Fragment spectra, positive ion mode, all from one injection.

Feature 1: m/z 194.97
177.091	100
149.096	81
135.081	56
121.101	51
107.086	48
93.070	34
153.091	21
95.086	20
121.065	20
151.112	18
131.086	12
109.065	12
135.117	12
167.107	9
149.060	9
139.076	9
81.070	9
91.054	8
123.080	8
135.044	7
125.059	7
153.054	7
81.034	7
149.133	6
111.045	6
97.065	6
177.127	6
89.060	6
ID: Likely inorganic or metal-containing ion. This scan alone may not settle the call. Estimated probability 0.78. It comes off at 0.5 min.

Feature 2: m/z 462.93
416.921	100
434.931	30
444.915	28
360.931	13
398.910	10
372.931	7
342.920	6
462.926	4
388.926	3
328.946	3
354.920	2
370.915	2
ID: Likely inorganic or metal-containing ion. Estimated probability 0.80. It comes off at 0.6 min.

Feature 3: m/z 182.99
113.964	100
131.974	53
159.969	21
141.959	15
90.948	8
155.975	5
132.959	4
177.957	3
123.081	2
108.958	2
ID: Likely inorganic or metal-containing ion. Estimated probability 0.80. It comes off at 0.4 min.

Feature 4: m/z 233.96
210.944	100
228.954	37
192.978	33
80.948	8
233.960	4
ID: Likely inorganic or metal-containing ion. Estimated probability 0.80. It comes off at 0.6 min.

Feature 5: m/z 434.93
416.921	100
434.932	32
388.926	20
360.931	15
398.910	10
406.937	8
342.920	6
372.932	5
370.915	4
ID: Likely inorganic or metal-containing ion. Estimated probability 0.80. It comes off at 0.6 min.

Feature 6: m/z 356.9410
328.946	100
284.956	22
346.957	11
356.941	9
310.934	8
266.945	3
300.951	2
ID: Likely inorganic or metal-containing ion. Estimated probability 0.80. It comes off at 0.5 min.

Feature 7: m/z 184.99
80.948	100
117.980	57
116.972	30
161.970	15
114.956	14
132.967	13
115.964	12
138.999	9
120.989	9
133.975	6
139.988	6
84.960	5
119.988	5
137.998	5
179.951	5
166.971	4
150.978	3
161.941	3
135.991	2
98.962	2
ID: Likely inorganic or metal-containing ion. Estimated probability 0.65. It comes off at 0.6 min.

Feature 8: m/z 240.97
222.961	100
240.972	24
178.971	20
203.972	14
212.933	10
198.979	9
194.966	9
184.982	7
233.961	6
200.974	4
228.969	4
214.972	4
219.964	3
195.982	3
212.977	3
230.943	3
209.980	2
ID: Likely inorganic or metal-containing ion. Estimated probability 0.80. It comes off at 0.5 min.

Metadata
Study organism: Pseudonitzschia
MS platform: Q-Exactive
Sample: setting: coastal seawater site; material: coastal seawater dissolved organic matter; extract: unfiltered
Title: Pseudonitzschia Metabolomes
Accession: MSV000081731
